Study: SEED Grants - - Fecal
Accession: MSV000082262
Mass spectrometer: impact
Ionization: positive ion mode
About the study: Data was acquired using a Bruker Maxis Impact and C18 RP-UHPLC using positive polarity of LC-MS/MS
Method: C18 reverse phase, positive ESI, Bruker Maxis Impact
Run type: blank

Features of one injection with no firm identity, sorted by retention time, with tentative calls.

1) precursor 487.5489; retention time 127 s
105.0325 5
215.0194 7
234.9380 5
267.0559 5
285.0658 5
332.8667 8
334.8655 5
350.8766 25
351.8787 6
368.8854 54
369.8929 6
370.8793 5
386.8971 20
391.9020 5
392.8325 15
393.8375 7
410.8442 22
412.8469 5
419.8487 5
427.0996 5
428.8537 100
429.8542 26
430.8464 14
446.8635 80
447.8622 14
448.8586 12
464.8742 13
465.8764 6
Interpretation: Reads as inorganic or metal-containing ion.

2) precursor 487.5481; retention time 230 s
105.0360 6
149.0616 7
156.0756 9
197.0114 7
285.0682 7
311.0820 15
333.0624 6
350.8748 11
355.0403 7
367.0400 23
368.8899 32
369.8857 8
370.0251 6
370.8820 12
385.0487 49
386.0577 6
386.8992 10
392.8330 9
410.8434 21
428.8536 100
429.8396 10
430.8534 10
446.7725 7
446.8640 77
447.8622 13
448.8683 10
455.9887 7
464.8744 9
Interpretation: Reads as inorganic or metal-containing ion.

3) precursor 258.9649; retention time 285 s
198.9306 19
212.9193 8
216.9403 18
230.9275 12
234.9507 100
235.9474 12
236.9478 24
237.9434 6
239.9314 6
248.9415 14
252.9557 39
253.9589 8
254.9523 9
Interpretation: Reads as inorganic or metal-containing ion.

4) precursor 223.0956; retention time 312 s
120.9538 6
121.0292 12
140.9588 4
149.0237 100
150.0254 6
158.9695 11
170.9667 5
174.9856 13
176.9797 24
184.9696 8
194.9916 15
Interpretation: Tentatively Diethyl phthalate, CCOC(=O)c1ccccc1C(=O)OCC or a related isomer (C12H14O4, [M+H]+).
Ranked candidates for C12H14O4 [M+H]+: Diethyl phthalate, CCOC(=O)c1ccccc1C(=O)OCC (0.33); Monobutyl phthalate, CCCCOC(=O)c1ccccc1C(=O)O (0.08); none of these (0.59)
Assigned peaks: 121.0292 C7H5O2+ (C5H10O2 lost); 149.0237 C8H5O3+ (C4H10O lost)
